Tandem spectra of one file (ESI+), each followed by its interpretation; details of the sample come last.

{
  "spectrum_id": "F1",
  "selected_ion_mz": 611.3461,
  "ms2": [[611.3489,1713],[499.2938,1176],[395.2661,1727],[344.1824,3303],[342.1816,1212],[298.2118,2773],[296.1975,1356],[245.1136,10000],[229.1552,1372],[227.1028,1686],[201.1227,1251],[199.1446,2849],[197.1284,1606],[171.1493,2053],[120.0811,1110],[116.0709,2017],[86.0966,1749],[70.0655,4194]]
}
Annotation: Fragments with one fitting formula: 120.0811 C8H10N+, 116.0709 C5H10NO2+, 86.0966 C5H12N+, 70.0655 C4H8N+. RT 6.9 min.

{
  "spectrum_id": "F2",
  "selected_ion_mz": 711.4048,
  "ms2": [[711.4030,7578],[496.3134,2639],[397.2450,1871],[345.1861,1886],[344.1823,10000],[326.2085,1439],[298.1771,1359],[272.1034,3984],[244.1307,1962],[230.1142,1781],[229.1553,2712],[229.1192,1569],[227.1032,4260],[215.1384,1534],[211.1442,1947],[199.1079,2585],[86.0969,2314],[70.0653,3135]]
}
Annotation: Fragments with one fitting formula: 86.0969 C5H12N+, 70.0653 C4H8N+. RT 6.9 min.

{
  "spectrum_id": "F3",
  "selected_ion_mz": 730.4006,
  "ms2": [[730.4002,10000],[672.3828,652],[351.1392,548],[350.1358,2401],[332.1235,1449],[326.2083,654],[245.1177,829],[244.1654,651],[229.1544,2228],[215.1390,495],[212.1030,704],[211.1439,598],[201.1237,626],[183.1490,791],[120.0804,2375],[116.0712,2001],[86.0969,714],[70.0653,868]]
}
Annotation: Fragments with one fitting formula: 120.0804 C8H10N+, 116.0712 C5H10NO2+, 86.0969 C5H12N+, 70.0653 C4H8N+. RT 6.9 min.

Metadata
Organism or sample type: Burkholderia
MS platform: impact
Treatment: untreated control
Medium: LB
Data set: Burkholderia trimethoprim LB
